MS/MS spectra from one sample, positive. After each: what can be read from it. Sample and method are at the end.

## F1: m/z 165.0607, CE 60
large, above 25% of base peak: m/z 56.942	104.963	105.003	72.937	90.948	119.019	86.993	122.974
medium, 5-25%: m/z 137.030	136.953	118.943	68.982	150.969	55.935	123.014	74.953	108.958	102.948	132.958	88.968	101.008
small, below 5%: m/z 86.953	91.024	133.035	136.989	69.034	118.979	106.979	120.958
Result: Reads as magnesium adduct ion (MgC4H13O5+). This scan alone may not settle the call. The spectrum may be mixed. RT = 8.1 min

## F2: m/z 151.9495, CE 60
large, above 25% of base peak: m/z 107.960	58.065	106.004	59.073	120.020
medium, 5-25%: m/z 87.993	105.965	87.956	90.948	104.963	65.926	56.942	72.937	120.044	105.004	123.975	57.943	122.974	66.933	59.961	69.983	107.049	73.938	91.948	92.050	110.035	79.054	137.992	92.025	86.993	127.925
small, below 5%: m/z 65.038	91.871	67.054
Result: Losses from the precursor: CO2 to 107.960. RT = 8.1 min

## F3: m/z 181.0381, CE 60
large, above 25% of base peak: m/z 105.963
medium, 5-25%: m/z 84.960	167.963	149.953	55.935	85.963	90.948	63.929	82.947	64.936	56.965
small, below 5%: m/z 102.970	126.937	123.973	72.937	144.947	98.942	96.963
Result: Reads as inorganic or metal-containing ion. RT = 8.0 min

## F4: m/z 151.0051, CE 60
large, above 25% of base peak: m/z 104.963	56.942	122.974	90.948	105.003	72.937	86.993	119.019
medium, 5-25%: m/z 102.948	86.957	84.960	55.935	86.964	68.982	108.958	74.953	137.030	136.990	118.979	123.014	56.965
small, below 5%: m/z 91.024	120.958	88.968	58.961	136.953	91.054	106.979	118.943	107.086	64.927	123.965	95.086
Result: Reads as inorganic or metal-containing ion. RT = 8.0 min

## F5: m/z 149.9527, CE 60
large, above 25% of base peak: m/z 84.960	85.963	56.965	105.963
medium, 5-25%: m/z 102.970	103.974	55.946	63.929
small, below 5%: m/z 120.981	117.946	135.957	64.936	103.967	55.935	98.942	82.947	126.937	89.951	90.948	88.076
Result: Reads as inorganic or metal-containing ion. RT = 8.0 min

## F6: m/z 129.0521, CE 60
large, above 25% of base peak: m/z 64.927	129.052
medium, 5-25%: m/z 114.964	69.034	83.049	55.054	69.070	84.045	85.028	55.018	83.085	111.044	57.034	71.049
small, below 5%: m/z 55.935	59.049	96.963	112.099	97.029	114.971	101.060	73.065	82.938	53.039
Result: Likely formula C4H10O3 ([M+Na]+, ion C4H10NaO3+). Much of the strong signal is not assigned to this ion. RT = 8.1 min

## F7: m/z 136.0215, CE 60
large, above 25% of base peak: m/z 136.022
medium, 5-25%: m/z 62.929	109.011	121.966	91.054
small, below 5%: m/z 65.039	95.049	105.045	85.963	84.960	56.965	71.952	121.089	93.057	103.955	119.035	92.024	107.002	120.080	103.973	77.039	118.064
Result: Ion formula probably C7H6NS+. The spectrum may be mixed. RT = 8.1 min

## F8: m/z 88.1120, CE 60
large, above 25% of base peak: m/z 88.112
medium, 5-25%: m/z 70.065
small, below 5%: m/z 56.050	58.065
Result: The ion is C5H14N+. RT = 8.1 min

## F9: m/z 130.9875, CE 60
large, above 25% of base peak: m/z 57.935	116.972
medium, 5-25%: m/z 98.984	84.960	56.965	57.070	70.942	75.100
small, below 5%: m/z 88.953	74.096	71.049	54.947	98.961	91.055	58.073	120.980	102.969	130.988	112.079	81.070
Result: Reads as inorganic or metal-containing ion. RT = 8.1 min

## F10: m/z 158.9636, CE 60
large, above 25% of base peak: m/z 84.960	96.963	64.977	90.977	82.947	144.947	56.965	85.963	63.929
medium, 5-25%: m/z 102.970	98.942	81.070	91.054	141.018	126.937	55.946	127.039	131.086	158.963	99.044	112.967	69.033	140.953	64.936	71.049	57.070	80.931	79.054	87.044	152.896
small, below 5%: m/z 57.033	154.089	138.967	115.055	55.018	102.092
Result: Losses from the precursor: CH4O to 126.937, C2H4O2 to 98.942. RT = 8.1 min

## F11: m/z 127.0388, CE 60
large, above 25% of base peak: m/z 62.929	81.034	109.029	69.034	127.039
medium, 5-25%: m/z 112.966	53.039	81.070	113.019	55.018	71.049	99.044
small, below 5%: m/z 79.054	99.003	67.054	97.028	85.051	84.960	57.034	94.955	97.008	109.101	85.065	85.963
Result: The ion is C6H7O3+. The spectrum may be mixed. RT = 8.1 min

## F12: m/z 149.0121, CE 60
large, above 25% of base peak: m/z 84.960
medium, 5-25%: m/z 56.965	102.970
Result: Reads as calcium adduct ion (CaC3H9O4+). RT = 8.0 min

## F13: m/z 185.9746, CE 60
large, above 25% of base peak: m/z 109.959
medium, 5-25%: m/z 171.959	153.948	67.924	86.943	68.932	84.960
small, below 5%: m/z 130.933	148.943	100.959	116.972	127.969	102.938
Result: Reads as inorganic or metal-containing ion. RT = 8.0 min

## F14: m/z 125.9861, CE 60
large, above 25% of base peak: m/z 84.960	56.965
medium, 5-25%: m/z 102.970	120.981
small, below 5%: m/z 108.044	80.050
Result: Reads as calcium adduct ion (CaC3H4NO2+). RT = 8.1 min

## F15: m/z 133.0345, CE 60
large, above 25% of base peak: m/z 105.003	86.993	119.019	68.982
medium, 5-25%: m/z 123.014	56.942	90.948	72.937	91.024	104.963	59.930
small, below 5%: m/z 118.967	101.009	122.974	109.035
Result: Reads as magnesium adduct ion (MgC3H9O4+). RT = 8.0 min

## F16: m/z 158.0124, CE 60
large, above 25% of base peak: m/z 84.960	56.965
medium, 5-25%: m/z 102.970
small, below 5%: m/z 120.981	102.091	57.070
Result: Reads as inorganic or metal-containing ion. RT = 8.1 min

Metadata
Instrument: Thermo Q Exactive Orbitrap
Sample metadata: material: cytokinin standard mix; method: positive mode, data-dependent top5 MS2; run type: standard; chromatography: Reversed phase; ACQUITY UPLC BEH C18 (100 x 2.1mm,1.7um)
Dataset: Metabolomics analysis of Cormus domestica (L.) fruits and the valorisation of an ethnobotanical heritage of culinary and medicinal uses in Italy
